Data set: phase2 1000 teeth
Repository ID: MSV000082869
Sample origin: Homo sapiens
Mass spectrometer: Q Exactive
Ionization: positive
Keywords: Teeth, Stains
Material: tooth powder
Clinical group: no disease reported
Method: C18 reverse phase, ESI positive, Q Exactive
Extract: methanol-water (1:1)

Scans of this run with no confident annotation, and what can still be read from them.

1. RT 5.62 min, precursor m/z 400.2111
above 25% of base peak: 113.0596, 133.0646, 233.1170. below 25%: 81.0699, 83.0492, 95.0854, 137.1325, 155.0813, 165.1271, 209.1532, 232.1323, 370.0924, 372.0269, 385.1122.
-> C23H30NO5+; most likely C23H26O5 as [M+NH4]+. No structure assigned. Class: Benzene and substituted derivatives. (p = 0.90).
Peak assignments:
83.0492 C5H7O+
113.0596 C6H9O2+
133.0646 C9H9O+
137.1325 C10H17+
233.1170 C14H17O3+

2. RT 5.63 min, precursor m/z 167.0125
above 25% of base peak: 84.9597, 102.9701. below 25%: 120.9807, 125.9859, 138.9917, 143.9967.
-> Reads as inorganic or metal-containing ion. (p = 0.80)

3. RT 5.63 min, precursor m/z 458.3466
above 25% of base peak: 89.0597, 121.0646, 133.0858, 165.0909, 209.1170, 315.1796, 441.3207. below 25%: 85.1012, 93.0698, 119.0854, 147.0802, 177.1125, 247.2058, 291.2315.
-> [M+NH4]+ of C25H44O6; a weak lead is CCCCCCCCCc1ccc(OCCOCCOCCOCCOCCO)cc1 or something close to it. (p = 0.51).
Candidates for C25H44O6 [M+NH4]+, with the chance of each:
CCCCCCC(C)(C)c1ccc(OCCOCCOCCOCCOCCO)cc1 (0.28)
CCCCCCCCCc1ccc(OCCOCCOCCOCCOCCO)cc1 (0.14)
something else (0.58)
Peak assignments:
85.1012 C6H13+
93.0698 C7H9+
119.0854 C9H11+
121.0646 C8H9O+
147.0802 C10H11O+
165.0909 C10H13O2+
209.1170 C12H17O3+
247.2058 C17H27O+
315.1796 C16H27O6+
441.3207 C25H45O6+

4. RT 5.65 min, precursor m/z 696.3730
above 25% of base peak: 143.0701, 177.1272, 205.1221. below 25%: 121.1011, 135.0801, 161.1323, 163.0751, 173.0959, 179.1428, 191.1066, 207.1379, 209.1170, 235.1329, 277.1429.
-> C39H54NO10+; most likely C39H50O10 as [M+NH4]+. No structure assigned. (p = 0.80).
Peak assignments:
121.1011 C9H13+
135.0801 C9H11O+
143.0701 C7H11O3+
161.1323 C12H17+
163.0751 C10H11O2+
173.0959 C12H13O+
177.1272 C12H17O+
179.1428 C12H19O+
191.1066 C12H15O2+
205.1221 C13H17O2+
207.1379 C13H19O2+
209.1170 C12H17O3+
235.1329 C14H19O3+
277.1429 C16H21O4+

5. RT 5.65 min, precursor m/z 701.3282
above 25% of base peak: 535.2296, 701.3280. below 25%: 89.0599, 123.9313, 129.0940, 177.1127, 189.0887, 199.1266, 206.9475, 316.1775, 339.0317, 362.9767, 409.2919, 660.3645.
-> C39H50NaO10+; most likely C39H50O10 as [M+Na]+. No structure assigned. Another ion of the same compound would help confirm this. (p = 0.75).
Peak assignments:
189.0887 C10H14NaO2+
701.3280 C39H50NaO10+ precursor

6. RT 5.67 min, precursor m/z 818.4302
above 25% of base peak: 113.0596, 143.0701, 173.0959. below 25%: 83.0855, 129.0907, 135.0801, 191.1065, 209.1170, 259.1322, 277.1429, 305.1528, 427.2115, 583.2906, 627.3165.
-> C43H64NO14+; most likely C43H60O14 as [M+NH4]+. No structure assigned. (p = 0.89).
Peak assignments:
113.0596 C6H9O2+
129.0907 C7H13O2+
135.0801 C9H11O+
143.0701 C7H11O3+
173.0959 C12H13O+
191.1065 C12H15O2+
209.1170 C12H17O3+
277.1429 C16H21O4+

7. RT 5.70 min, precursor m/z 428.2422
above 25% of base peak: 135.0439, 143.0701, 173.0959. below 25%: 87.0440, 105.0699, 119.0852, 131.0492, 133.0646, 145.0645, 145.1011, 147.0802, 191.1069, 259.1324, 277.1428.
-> Tentative composition C25H34NO5+. (p = 0.84).
Peak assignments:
131.0492 C9H7O+
133.0646 C9H9O+
135.0439 C8H7O2+
143.0701 C7H11O3+
173.0959 C12H13O+
277.1428 C16H21O4+

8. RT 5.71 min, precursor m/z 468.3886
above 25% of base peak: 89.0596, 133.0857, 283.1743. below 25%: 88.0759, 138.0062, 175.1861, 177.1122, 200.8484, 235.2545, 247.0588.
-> C24H54NO7+; most likely C24H50O7 as [M+NH4]+. No structure assigned. (p = 0.89).
Candidates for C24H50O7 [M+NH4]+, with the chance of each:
Hexaethylene glycol monododecyl ether, CCCCCCCCCCCCOCCOCCOCCOCCOCCOCCO (0.15)
CCCCCCCCCCC(C)OCCOCCOCCOCCOCCOCCO (in silico) (0.05)
CCCCCCCC(CCCC)OCCOCCOCCOCCOCCOCCO (0.04)
something else (0.76)
Peak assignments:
283.1743 C12H27O7+

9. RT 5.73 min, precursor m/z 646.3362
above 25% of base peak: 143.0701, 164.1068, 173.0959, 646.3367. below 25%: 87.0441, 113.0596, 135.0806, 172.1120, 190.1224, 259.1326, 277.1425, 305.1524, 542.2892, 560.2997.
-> Low-mass fragments fit 172.1120 C12H14N+, 164.1068 C10H14NO+, 143.0701 C7H11O3+, 113.0596 C6H9O2+. Formula candidates: C38H48NO8+ (score 0.38, explains 97%).

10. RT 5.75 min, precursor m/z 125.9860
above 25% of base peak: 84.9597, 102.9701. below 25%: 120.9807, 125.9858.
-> Probably not a sample metabolite as such: calcium adduct ion, CaC3H4NO2+. (p = 0.65)

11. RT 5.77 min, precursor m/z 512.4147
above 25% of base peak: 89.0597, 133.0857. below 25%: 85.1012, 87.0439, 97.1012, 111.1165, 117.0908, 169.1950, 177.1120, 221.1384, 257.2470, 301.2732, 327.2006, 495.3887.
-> Likely Dodecylheptaglycol, CCCCCCCCCCCCOCCOCCOCCOCCOCCOCCOCCO or a close isomer (C26H54O8, [M+NH4]+). (p = 0.70).
Candidates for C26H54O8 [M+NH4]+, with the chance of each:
Dodecylheptaglycol, CCCCCCCCCCCCOCCOCCOCCOCCOCCOCCOCCO (0.70)
something else (0.30)
Peak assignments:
85.1012 C6H13+
87.0439 C4H7O2+
89.0597 C4H9O2+
117.0908 C6H13O2+
133.0857 C6H13O3+
177.1120 C8H17O4+
221.1384 C10H21O5+
257.2470 C16H33O2+
327.2006 C14H31O8+
495.3887 C26H55O8+

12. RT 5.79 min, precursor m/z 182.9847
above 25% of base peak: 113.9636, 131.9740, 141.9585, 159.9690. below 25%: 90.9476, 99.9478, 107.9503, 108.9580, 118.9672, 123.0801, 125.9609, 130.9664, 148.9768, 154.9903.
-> Reads as inorganic or metal-containing ion. (p = 0.80)

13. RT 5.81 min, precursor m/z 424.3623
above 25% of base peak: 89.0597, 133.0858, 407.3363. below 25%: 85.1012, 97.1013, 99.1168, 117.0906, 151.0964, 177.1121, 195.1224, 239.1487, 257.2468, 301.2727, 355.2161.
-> Likely Laureth-5, CCCCCCCCCCCCOCCOCCOCCOCCOCCO or a close isomer (C22H46O6, [M+NH4]+). Class: Organooxygen compounds. (p = 0.82).
Candidates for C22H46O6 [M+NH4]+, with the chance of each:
Laureth-5, CCCCCCCCCCCCOCCOCCOCCOCCOCCO (0.82)
something else (0.18)
Peak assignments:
85.1012 C6H13+
239.1487 C10H23O6+
407.3363 C22H47O6+

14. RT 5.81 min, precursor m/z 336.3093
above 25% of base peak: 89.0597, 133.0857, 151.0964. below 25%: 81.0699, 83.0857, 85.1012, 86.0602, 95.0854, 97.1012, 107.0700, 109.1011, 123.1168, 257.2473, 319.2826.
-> Likely Triethylene Glycol Monododecyl Ether, CCCCCCCCCCCCOCCOCCOCCO or a close isomer (C18H38O4, [M+NH4]+). (p = 0.72).
Candidates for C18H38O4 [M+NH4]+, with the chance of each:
Triethylene Glycol Monododecyl Ether, CCCCCCCCCCCCOCCOCCOCCO (0.72)
2-[2-[2-(10-methylundecoxy)ethoxy]ethoxy]ethanol, CC(C)CCCCCCCCCOCCOCCOCCO (0.06)
2-[2-[2-(3-methylundecoxy)ethoxy]ethoxy]ethanol, CCCCCCCCC(C)CCOCCOCCOCCO (0.05)
2-[2-[2-(9-methylundecoxy)ethoxy]ethoxy]ethanol, CCC(C)CCCCCCCCOCCOCCOCCO (0.04)
2-[2-[2-(5-methylundecoxy)ethoxy]ethoxy]ethanol, CCCCCCC(C)CCCCOCCOCCOCCO (0.03)
something else (0.10)
Peak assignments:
83.0857 C6H11+
85.1012 C6H13+
95.0854 C7H11+
97.1012 C7H13+
107.0700 C4H11O3+
151.0964 C6H15O4+
319.2826 C18H39O4+

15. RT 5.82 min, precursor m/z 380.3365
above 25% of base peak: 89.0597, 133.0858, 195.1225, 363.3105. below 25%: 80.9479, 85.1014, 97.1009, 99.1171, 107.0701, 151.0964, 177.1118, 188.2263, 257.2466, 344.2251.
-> Likely 3,6,9,12-Tetraoxatetracosan-1-ol, CCCCCCCCCCCCOCCOCCOCCOCCO or a close isomer (C20H42O5, [M+NH4]+). (p = 0.83).
Candidates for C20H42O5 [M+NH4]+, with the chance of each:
3,6,9,12-Tetraoxatetracosan-1-ol, CCCCCCCCCCCCOCCOCCOCCOCCO (0.83)
2-[2-[2-[2-(3-methylundecoxy)ethoxy]ethoxy]ethoxy]ethanol, CCCCCCCCC(C)CCOCCOCCOCCOCCO (0.06)
something else (0.11)
Peak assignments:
85.1014 C6H13+
107.0701 C4H11O3+
151.0964 C6H15O4+
195.1225 C8H19O5+
363.3105 C20H43O5+

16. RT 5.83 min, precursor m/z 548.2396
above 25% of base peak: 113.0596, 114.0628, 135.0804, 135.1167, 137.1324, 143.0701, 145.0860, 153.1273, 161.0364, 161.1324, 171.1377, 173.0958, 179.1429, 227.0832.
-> Low-mass fragments fit 171.1377 C10H19O2+, 161.1324 C12H17+, 153.1273 C10H17O+, 145.0860 C7H13O3+, 143.0701 C7H11O3+, 137.1324 C10H17+, 135.1167 C10H15+, 135.0804 C9H11O+, 113.0596 C6H9O2+.

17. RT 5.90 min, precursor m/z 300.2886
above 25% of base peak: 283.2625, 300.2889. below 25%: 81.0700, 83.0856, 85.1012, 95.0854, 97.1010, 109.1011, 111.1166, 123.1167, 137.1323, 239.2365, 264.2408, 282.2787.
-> Likely Palmitoylethanolamide, CCCCCCCCCCCCCCCC(=O)NCCO or a close isomer (C18H37NO2, [M+H]+). (p = 0.76).
Candidates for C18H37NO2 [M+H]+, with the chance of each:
Palmitoylethanolamide, CCCCCCCCCCCCCCCC(=O)NCCO (0.76)
2-aminoethyl hexadecanoate, CCCCCCCCCCCCCCCC(=O)OCCN (0.04)
something else (0.20)
Peak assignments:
81.0700 C6H9+
83.0856 C6H11+
85.1012 C6H13+
95.0854 C7H11+
97.1010 C7H13+
109.1011 C8H13+
123.1167 C9H15+
239.2365 C16H31O+
282.2787 C18H36NO+
283.2625 C18H35O2+
300.2889 C18H38NO2+ precursor

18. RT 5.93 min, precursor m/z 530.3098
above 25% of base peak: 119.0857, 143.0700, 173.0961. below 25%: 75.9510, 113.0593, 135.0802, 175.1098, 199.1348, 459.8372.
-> Formula candidates: C30H44NO7+ (score 0.75, explains 80%). Under C30H44NO7+: main product ions: 173.0961 C12H13O+, 143.0700 C7H11O3+, 135.0802 C9H11O+, 119.0857 C9H11+, 113.0593 C6H9O2+.

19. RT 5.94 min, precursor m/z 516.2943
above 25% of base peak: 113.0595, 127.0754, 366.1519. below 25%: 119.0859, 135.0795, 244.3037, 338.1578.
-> C29H42NO7+; most likely C29H38O7 as [M+NH4]+. No structure assigned. Class: Benzene and substituted derivatives. A better scan would help confirm this. (p = 0.81).
Peak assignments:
113.0595 C6H9O2+
119.0859 C9H11+
127.0754 C7H11O2+
135.0795 C9H11O+
338.1578 C17H24NO6+

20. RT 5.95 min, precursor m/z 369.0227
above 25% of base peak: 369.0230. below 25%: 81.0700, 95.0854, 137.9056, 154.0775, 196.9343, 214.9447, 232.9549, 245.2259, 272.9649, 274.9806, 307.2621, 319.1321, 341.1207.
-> Reads as inorganic or metal-containing ion. (p = 0.80)

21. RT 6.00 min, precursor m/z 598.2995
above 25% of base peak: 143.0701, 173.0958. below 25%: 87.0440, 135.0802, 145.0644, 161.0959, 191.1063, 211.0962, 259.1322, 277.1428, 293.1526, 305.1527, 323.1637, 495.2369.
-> [M+NH4]+ of C33H40O9; best candidate, uncertain: C=C(C)C(=O)OCC(O)COc1ccc(C(C)(C)c2ccc(OCC(COC(=O)C(=C)C)OC(=O)C(=C)C)cc2)cc1. (p = 0.70).
Candidates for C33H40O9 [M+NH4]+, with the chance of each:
C=C(C)C(=O)OCC(O)COc1ccc(C(C)(C)c2ccc(OCC(COC(=O)C(=C)C)OC(=O)C(=C)C)cc2)cc1 (0.70)
C=C(C)OC(=O)CC(O)COc1ccc(C(C)(C)c2ccc(OCC(COC(=O)C(=C)C)OC(=O)C(=C)C)cc2)cc1 (0.05)
something else (0.25)
Peak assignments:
143.0701 C7H11O3+
173.0958 C12H13O+
191.1063 C12H15O2+
211.0962 C11H15O4+
259.1322 C16H19O3+
277.1428 C16H21O4+
305.1527 C21H21O2+
495.2369 C29H35O7+

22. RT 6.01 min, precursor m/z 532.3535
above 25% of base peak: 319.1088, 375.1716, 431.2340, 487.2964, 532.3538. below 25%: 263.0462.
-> Mass differences fit C2H7N to 487.2964. Formula candidates: C31H51NO4P+ (score 0.37, explains 100%).

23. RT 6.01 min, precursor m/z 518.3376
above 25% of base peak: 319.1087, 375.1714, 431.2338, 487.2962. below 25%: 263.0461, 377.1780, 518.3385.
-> Mass differences fit CH5N to 487.2962. Formula candidates: C30H49NO4P+ (score 0.34, explains 97%).

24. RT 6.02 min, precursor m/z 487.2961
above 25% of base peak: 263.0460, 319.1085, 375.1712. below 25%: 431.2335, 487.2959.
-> [M+H]+ of C29H43O4P; best candidate, uncertain: CC(C)(C)c1cc2c(c(C(C)(C)C)c1)OP(=O)(O)Oc1c(cc(C(C)(C)C)cc1C(C)(C)C)C2. (p = 0.54).
Candidates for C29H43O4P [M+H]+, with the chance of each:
CC(C)(C)c1cc2c(c(C(C)(C)C)c1)OP(=O)(O)Oc1c(cc(C(C)(C)C)cc1C(C)(C)C)C2 (0.54)
CC(C)(C)c1ccc2c(C(C)(C)C)c1Cc1c(C(C)(C)C)ccc(c1C(C)(C)C)OP(=O)(O)O2 (0.04)
COP1(=O)Oc2c(cc(C(C)(C)C)cc2C(C)(C)C)-c2cc(C(C)(C)C)cc(C(C)(C)C)c2O1 (0.04)
CC(C)(C)c1cc2c(c(C(C)(C)C)c1)Cc1c(cc(C(C)(C)C)cc1C(C)(C)C)OP(=O)(O)O2 (0.04)
something else (0.34)
Peak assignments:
263.0460 C13H12O4P+
319.1085 C17H20O4P+
375.1712 C21H28O4P+
431.2335 C25H36O4P+
487.2959 C29H44O4P+ precursor

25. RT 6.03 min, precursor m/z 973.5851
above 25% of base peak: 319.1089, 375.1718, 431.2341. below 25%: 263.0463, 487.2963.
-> Tentative composition C58H87O8P2+. (p = 0.83).
Candidates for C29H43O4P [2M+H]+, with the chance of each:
CC(C)(C)c1cc2c(c(C(C)(C)C)c1)OP(=O)(O)Oc1c(cc(C(C)(C)C)cc1C(C)(C)C)C2 (0.30)
something else (0.70)
Peak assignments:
263.0463 C13H12O4P+
319.1089 C17H20O4P+
375.1718 C21H28O4P+
431.2341 C25H36O4P+

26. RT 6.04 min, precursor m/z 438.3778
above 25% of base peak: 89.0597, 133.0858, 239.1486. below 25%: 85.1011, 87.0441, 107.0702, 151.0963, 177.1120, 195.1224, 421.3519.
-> C23H52NO6+; most likely C23H48O6 as [M+NH4]+. No structure assigned. Class: Organooxygen compounds. (p = 0.89).
Candidates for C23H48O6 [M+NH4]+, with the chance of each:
2-[2-[2-[2-(2-tridecoxyethoxy)ethoxy]ethoxy]ethoxy]ethanol, CCCCCCCCCCCCCOCCOCCOCCOCCOCCO (0.20)
CCCCCCCCCCCC(C)OCCOCCOCCOCCOCCO (in silico) (0.11)
something else (0.69)
Peak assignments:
151.0963 C6H15O4+
195.1224 C8H19O5+
239.1486 C10H23O6+

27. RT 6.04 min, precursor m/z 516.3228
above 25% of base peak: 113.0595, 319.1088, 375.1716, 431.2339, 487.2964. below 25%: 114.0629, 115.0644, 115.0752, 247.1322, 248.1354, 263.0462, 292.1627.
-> Tentative composition C32H42N3O3+. A better scan would help confirm this. (p = 0.53).
Peak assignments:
113.0595 C6H9O2+
319.1088 C19H15N2O3+
375.1716 C23H23N2O3+
431.2339 C27H31N2O3+
487.2964 C31H39N2O3+

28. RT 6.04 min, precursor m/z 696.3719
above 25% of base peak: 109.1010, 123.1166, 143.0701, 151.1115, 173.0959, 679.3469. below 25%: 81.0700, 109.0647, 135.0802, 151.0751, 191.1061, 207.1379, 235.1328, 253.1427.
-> Mass differences fit NH3 to 679.3469. Formula candidates: C39H54NO10+ (score 0.71, explains 100%). The first would be C39H50O10 as [M+NH4]+. Under C39H54NO10+: fragments: 679.3469 C39H51O10+, 253.1427 C14H21O4+, 235.1328 C14H19O3+, 207.1379 C13H19O2+, 191.1061 C12H15O2+, 173.0959 C12H13O+, 151.1115 C10H15O+, 151.0751 C9H11O2+, 143.0701 C7H11O3+, 135.0802 C9H11O+, 123.1166 C9H15+, 109.1010 C8H13+, 109.0647 C7H9O+, 81.0700 C6H9+.

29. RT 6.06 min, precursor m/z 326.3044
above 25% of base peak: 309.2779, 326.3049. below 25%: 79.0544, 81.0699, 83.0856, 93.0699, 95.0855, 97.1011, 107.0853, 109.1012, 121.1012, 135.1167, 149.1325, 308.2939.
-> Tentatively the lipid NAE 18:1 (C20H39NO2, [M+H]+). (p = 0.53).
Peak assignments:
79.0544 C6H7+
81.0699 C6H9+
83.0856 C6H11+
93.0699 C7H9+
95.0855 C7H11+
97.1011 C7H13+
107.0853 C8H11+
109.1012 C8H13+
121.1012 C9H13+
135.1167 C10H15+
149.1325 C11H17+
308.2939 C20H38NO+
309.2779 C20H37O2+
326.3049 C20H40NO2+ precursor
